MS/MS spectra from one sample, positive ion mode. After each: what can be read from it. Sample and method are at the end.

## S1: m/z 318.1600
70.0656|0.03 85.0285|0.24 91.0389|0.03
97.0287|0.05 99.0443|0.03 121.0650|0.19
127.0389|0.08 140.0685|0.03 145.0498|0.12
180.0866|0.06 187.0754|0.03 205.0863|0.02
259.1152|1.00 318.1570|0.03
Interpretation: Small ions: 121.0650 C8H9O+, 97.0287 C5H5O2+, 85.0285 C4H5O2+. No confident formula. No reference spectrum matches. Retention time: 0.7 min.

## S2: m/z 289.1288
60.0560|0.12 87.0440|0.07[C4H7O2+] 95.0491|0.07[C6H7O+]
111.0440|0.08[C6H7O2+] 123.0443|0.10[C7H7O2+] 127.0390|0.10[C6H7O3+]
135.0441|0.14[C8H7O2+] 139.0397|0.12[C7H7O3+] 171.1128|0.10
212.0706|0.12[C13H10NO2+ loss of CH7N3O] 230.0817|0.60[C13H12NO3+ loss of CH5N3] 231.0844|0.10
271.1188|0.08[C14H15N4O2+ loss of H2O] 289.1291|1.00[C14H17N4O3+ precursor]
Interpretation: Likely formula C14H16N4O3 ([M+H]+, ion C14H17N4O3+). A better scan would help confirm this. Retention time: 0.7 min.
Ranked candidates for C14H16N4O3 [M+H]+: Piromidic acid, CCn1cc(C(=O)O)c(=O)c2cnc(N3CCCC3)nc21, p=25% | none of these, p=75%

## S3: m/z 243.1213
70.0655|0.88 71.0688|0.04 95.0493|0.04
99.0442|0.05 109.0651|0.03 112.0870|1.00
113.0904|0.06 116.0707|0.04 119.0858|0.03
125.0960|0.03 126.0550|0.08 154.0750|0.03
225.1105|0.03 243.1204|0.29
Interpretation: Small ions: 112.0870 C5H10N3+, 70.0655 C4H8N+. Often a marker: 70.0655 (proline immonium); isomers are possible. No confident formula. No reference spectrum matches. Retention time: 0.7 min.

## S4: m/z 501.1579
127.0369|0.02[C4H8NaO3+] 140.0682|0.06 169.0471|0.01
173.0417|0.01 185.0423|0.02[C6H10NaO5+] 206.0555|0.09[C9H11NaO4+•]
207.0623|0.05[C9H12NaO4+] 225.0732|0.01 299.1120|0.01[C14H19O7+]
299.1456|0.02[C13H24NaO6+] 317.0841|0.25[C11H18NaO9+] 318.0876|0.03
369.1157|0.03[C15H22NaO9+] 501.1581|1.00[C20H30NaO13+ precursor]
Interpretation: [M+Na]+ of C20H30O13; a weak lead is COc1cc(OC)c(OC2OC(COC3OCC(O)(CO)C3O)C(O)C(O)C2O)c(OC)c1 or something close to it. Retention time: 0.7 min.

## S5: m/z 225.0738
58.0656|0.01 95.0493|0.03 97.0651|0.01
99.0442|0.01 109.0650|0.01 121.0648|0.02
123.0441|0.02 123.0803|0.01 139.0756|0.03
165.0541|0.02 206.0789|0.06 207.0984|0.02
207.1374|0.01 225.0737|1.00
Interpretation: Small ions: 109.0650 C7H9O+, 99.0442 C5H7O2+, 97.0651 C6H9O+, 95.0493 C6H7O+, 58.0656 C3H8N+. No confident formula. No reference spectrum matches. Retention time: 0.7 min.

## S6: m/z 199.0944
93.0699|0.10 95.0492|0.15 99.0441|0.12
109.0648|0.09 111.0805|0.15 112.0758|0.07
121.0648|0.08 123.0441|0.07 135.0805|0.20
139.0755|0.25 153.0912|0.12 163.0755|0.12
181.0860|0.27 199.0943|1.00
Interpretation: No confident formula. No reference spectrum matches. Retention time: 0.7 min.

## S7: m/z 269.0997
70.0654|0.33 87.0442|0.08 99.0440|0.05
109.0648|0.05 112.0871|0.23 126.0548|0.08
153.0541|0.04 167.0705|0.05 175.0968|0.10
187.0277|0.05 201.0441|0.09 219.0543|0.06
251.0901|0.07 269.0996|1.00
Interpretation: Mass differences fit H2O to 251.0901. Small ions: 112.0871 C5H10N3+, 87.0442 C4H7O2+, 70.0654 C4H8N+. Often a marker: 70.0654 (proline immonium); isomers are possible. Candidate ion formulas, none certain: C9H13N6O4+ (71% of fragment height). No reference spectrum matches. Retention time: 0.7 min.

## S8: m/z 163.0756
56.9652|0.14 59.0496|0.12[C3H7O+] 80.9453|0.09
81.0700|0.10[C6H9+ loss of C4H2O2] 93.0699|0.13[C7H9+ loss of C3H2O2] 99.0805|0.34
105.0336|1.00[C7H5O+ loss of C3H6O] 107.0857|0.15[C8H11+ loss of C2O2] 116.9663|0.26
117.0699|0.12[C9H9+ loss of CH2O2] 127.0755|0.42 135.0805|0.49
139.9822|0.67 163.0755|0.60[C10H11O2+ precursor]
Interpretation: Likely formula C10H10O2 ([M+H]+, ion C10H11O2+). Retention time: 0.7 min.
Ranked candidates for C10H10O2 [M+H]+: Benzoylacetone, CC(=O)CC(=O)c1ccccc1, p=14% | Allyl benzoate, C=CCOC(=O)c1ccccc1, p=10% | none of these, p=76%

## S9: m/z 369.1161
83.0493|0.04[C5H7O+] 127.0756|0.05[C7H11O2+] 140.0679|0.02
173.0805|0.01[C8H13O4+] 185.0419|0.07[C6H10NaO5+] 187.0278|0.02
206.0550|0.08[C9H11NaO4+•] 207.0629|0.14[C9H12NaO4+] 208.0655|0.01
240.0538|0.03 257.0327|0.01 258.0645|0.01
352.1039|0.01 369.1158|1.00[C15H22NaO9+ precursor]
Interpretation: Likely formula C15H22O9 ([M+Na]+, ion C15H22NaO9+). Retention time: 0.7 min.

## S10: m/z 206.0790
59.0495|0.35[C3H7O+] 81.0700|0.27[C6H9+] 93.0701|0.24[C7H9+]
95.0491|0.23[C6H7O+] 97.0649|0.26[C6H9O+] 99.0442|0.23[C5H7O2+]
111.0805|0.88[C7H11O+ loss of C2H2NNaO2] 123.0442|0.46[C7H7O2+ loss of C2H6NNaO] 147.0810|0.28
153.0916|0.35[C9H13O2+ loss of NNaO] 161.0599|1.00 178.0499|0.94
187.0283|0.26 206.0792|0.62[C9H13NNaO3+ precursor]
Interpretation: The ion is C9H13NNaO3+. Another ion of the same compound would help confirm this. Retention time: 0.7 min.

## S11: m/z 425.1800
140.0684|0.08 197.0818|0.02[C10H13O4+] 206.0793|0.17
224.0895|0.15 225.1101|0.31[C10H18NaO4+] 239.0894|0.03[C10H16NaO5+]
262.0389|0.01 293.7874|0.01 297.8831|0.01
425.1787|1.00[C19H30NaO9+ precursor]
Interpretation: Likely formula C19H30O9 ([M+Na]+, ion C19H30NaO9+). Another ion of the same compound would help confirm this. Retention time: 0.7 min.

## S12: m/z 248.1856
85.0649|0.15[C5H9O+] 95.0856|0.16[C7H11+] 109.0649|0.63[C7H9O+]
113.0961|0.21[C7H13O+] 125.0599|0.16[C7H9O2+] 125.0964|0.22
127.0754|0.54[C7H11O2+] 155.1068|0.91[C9H15O2+ loss of C3H11NO2] 158.0813|0.25
167.1068|0.65[C10H15O2+ loss of C2H11NO2] 185.1173|1.00[C10H17O3+ loss of C2H9NO] 195.1017|0.25
213.1122|0.17 215.0892|0.14
Interpretation: Likely formula C12H22O4 ([M+NH4]+, ion C12H26NO4+). Retention time: 0.7 min.

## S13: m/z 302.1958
62.0605|0.06[C2H8NO+] 81.0700|0.06[C6H9+] 84.0809|0.03
95.0855|0.01 102.0914|1.00[C5H12NO+] 103.0946|0.05
123.1168|0.27[C9H15+] 124.1202|0.02 128.1071|0.03
151.0390|0.01 184.1696|0.01 302.1957|0.51[C15H28NO5+ precursor]
Interpretation: [M+H]+ of C15H27NO5; best candidate, uncertain: CC1(C)CC(OC(=O)CCC(=O)O)CC(C)(C)N1CCO. Retention time: 0.7 min.
Ranked candidates for C15H27NO5 [M+H]+: CC1(C)CC(OC(=O)CCC(=O)O)CC(C)(C)N1CCO, p=66% | CC1(C)CC(O)CC(C)(C)N1CCOC(=O)CCC(=O)O, p=5% | CCON1C(C)(C)CC(OC(=O)CCC(=O)O)CC1(C)C, p=4% | CC(O)N1C(C)(C)CC(OC(=O)CCC(=O)O)CC1(C)C, p=3% | none of these, p=22%

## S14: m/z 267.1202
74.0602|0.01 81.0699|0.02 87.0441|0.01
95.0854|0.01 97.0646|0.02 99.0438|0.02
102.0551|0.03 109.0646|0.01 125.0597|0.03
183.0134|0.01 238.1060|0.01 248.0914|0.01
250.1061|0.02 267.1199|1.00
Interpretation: Small ions: 125.0597 C7H9O2+, 102.0551 C4H8NO2+, 95.0854 C7H11+, 87.0441 C4H7O2+, 81.0699 C6H9+, 74.0602 C3H8NO+. No confident formula. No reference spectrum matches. Retention time: 0.8 min.

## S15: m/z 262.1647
95.0492|0.41[C6H7O+] 98.0603|0.35 99.0443|0.45[C5H7O2+]
109.0648|0.36[C7H9O+] 127.0755|1.00[C7H11O2+] 139.0753|0.45[C8H11O2+]
165.0906|0.35[C10H13O2+ loss of C2H11NO3] 167.0704|0.36[C9H11O3+ loss of C3H13NO2] 181.0857|0.60[C10H13O3+ loss of C2H11NO2]
191.0706|0.37 199.0967|0.66[C10H15O4+ loss of C2H9NO] 209.0815|0.44
217.0863|0.73 227.0912|0.59
Interpretation: Best ion formula, uncertain: C12H24NO5+. Retention time: 0.8 min.

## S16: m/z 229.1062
85.0649|0.08[C5H9O+] 99.0441|0.07[C5H7O2+] 123.0804|0.08
151.0757|0.11[C9H11O2+ loss of C2H6O3] 165.0911|0.08[C10H13O2+ loss of CH2O2 + H2O] 167.0704|1.00[C9H11O3+ loss of C2H6O2]
167.1068|0.07[C10H15O2+ loss of CH2O3] 168.0744|0.10 169.0861|0.29[C9H13O3+ loss of C2H4O2]
183.1017|0.11[C10H15O3+ loss of CH2O2] 187.0052|0.10 193.0863|0.11[C11H13O3+ loss of 2 H2O]
211.0962|0.09[C11H15O4+ loss of H2O] 229.1050|0.26[C11H17O5+ precursor]
Interpretation: Likely formula C11H16O5 ([M+H]+, ion C11H17O5+). A better scan would help confirm this. Retention time: 0.8 min.

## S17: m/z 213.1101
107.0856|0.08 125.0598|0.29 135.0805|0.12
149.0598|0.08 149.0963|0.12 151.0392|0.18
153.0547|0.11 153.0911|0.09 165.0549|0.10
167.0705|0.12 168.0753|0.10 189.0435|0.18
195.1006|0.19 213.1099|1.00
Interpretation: Best ion formula, uncertain: C9H18NaO4+. This spectrum alone may not be enough to confirm it. Retention time: 0.8 min.

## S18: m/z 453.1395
85.0285|0.03 123.0441|0.47[C7H7O2+] 124.0474|0.03
139.0391|1.00[C7H7O3+] 140.0424|0.07 147.0443|0.13[C9H7O2+]
151.0392|0.04[C8H7O3+] 163.0387|0.02 165.0549|0.22[C9H9O3+]
169.0495|0.03 207.0656|0.05[C11H11O4+] 273.0762|0.02
291.0860|0.23[C15H15O6+] 292.0895|0.05
Interpretation: [M+H]+ of C21H24O11; a weak lead is Catechin 7-O-glucopyranoside, OCC1OC(Oc2cc(O)c3c(c2)OC(c2ccc(O)c(O)c2)C(O)C3)C(O)C(O)C1O or something close to it. Likely class: Flavonoids. Retention time: 0.8 min.
Ranked candidates for C21H24O11 [M+H]+: Catechin 7-O-glucopyranoside, OCC1OC(Oc2cc(O)c3c(c2)OC(c2ccc(O)c(O)c2)C(O)C3)C(O)C(O)C1O, p=50% | Catechin-5-O-glucoside, OCC1OC(Oc2cc(O)cc3c2CC(O)C(c2ccc(O)c(O)c2)O3)C(O)C(O)C1O, p=17% | Catechin 4'-O-glucopyranoside, OCC1OC(Oc2ccc(C3Oc4cc(O)cc(O)c4CC3O)cc2O)C(O)C(O)C1O, p=7% | Catechin 3'-glucoside, OCC1OC(Oc2cc(C3Oc4cc(O)cc(O)c4CC3O)ccc2O)C(O)C(O)C1O, p=5% | none of these, p=21%

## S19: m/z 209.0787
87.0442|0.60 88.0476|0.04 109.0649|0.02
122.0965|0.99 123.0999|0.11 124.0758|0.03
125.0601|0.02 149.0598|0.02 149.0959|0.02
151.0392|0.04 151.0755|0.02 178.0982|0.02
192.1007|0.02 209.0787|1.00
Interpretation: Best ion formula, uncertain: C9H14NaO4+. Another ion of the same compound would help confirm this. Retention time: 0.8 min.

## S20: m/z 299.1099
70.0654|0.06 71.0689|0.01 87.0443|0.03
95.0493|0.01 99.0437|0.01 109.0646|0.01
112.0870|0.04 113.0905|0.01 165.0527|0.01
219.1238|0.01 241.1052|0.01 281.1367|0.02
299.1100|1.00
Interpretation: Small ions: 112.0870 C5H10N3+, 95.0493 C6H7O+, 87.0443 C4H7O2+, 70.0654 C4H8N+. Often a marker: 70.0654 (proline immonium); isomers are possible. Candidate ion formulas, none certain: C10H15N6O5+ (74% of fragment height). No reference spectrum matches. Retention time: 0.8 min.

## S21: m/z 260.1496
57.0340|0.29[C3H5O+] 70.0655|0.34 79.0546|0.21[C6H7+]
83.0493|0.23[C5H7O+] 95.0493|0.36[C6H7O+] 97.0649|0.32[C6H9O+]
99.0441|0.23[C5H7O2+] 109.0650|0.24[C7H9O+] 117.0547|1.00[C5H9O3+]
121.0649|0.20[C8H9O+] 125.0598|0.81[C7H9O2+] 143.0705|0.51[C7H11O3+]
165.0911|0.23[C10H13O2+ loss of C2H9NO3] 225.1120|0.18[C12H17O4+ loss of H2O + NH3]
Interpretation: Best ion formula, uncertain: C12H22NO5+. Retention time: 0.8 min.

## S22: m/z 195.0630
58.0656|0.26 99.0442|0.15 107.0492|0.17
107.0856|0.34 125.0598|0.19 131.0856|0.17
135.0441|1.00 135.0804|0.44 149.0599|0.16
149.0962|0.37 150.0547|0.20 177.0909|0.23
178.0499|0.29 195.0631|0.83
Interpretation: Small ions: 125.0598 C7H9O2+, 99.0442 C5H7O2+, 58.0656 C3H8N+. No confident formula. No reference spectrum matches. Retention time: 0.8 min.

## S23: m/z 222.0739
81.0701|0.03 93.0700|0.03 95.0491|0.03
109.0649|0.03 123.0803|0.04 135.0807|0.03
141.0910|0.05[C8H13O2+ loss of CNNaO2] 163.0755|0.04 177.0664|0.15
177.0892|0.03 187.0971|0.05 204.0633|1.00[C9H11NNaO3+ loss of H2O]
205.0667|0.11 222.0739|0.59[C9H13NNaO4+ precursor]
Interpretation: Likely formula C9H13NO4 ([M+Na]+, ion C9H13NNaO4+). A better scan would help confirm this. Retention time: 0.8 min.

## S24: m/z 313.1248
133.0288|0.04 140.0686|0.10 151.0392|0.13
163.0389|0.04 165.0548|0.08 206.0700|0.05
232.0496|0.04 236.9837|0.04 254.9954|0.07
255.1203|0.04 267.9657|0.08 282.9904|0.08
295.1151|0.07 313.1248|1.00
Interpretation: Best ion formula, uncertain: C13H22NaO7+. A better scan would help confirm this. Retention time: 0.8 min.

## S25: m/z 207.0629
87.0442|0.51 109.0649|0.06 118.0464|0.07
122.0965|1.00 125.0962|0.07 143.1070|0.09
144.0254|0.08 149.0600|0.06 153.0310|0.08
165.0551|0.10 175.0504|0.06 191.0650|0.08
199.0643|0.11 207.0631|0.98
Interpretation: The ion is C9H12NaO4+. Another ion of the same compound would help confirm this. Retention time: 0.9 min.

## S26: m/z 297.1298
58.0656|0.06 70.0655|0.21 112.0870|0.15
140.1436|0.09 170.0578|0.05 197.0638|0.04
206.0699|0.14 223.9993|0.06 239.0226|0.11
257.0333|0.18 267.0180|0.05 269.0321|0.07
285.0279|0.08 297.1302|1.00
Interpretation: Small ions: 112.0870 C5H10N3+, 70.0655 C4H8N+, 58.0656 C3H8N+. Often a marker: 70.0655 (proline immonium); isomers are possible. No confident formula. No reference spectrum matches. Retention time: 0.9 min.

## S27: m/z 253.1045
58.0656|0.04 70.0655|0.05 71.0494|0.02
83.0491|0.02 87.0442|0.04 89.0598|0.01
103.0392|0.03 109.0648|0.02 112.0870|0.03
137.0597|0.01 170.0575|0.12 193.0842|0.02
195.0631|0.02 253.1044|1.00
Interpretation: Mass differences fit C2H4O2 to 193.0842. Small ions: 112.0870 C5H10N3+, 103.0392 C4H7O3+, 89.0598 C4H9O2+, 87.0442 C4H7O2+, 71.0494 C4H7O+, 70.0655 C4H8N+, 58.0656 C3H8N+. Often a marker: 70.0655 (proline immonium); isomers are possible. No confident formula. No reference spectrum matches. Retention time: 0.9 min.

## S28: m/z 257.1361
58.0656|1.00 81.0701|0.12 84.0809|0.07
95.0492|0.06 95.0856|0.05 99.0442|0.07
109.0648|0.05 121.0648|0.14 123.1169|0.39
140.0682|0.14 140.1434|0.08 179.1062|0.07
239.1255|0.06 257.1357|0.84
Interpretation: Small ions: 84.0809 C5H10N+, 81.0701 C6H9+, 58.0656 C3H8N+. No confident formula. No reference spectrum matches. Retention time: 0.9 min.

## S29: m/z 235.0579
95.0493|0.27[C6H7O+] 95.0859|0.11[C7H11+] 97.0651|0.11[C6H9O+]
101.0599|0.22[C5H9O2+] 109.0651|0.12[C7H9O+] 111.0804|0.15[C7H11O+]
139.0759|0.12[C8H11O2+ loss of C2HNaO3] 141.0546|0.11[C7H9O3+ loss of C3H3NaO2] 153.0910|0.34
155.1066|0.28 181.0864|0.15 183.1017|0.11
199.0965|0.40 235.0579|1.00[C10H12NaO5+ precursor]
Interpretation: The ion is C10H12NaO5+. Another ion of the same compound would help confirm this. Retention time: 0.9 min.

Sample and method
Source: Homo sapiens
Acquired on: Q Exactive
Method: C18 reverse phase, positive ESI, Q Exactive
Material: oral cavity swab
Extract: ethanol-water (9:1)
Time: day 7
Keywords: SEED, untargeted metabolomics, fecal
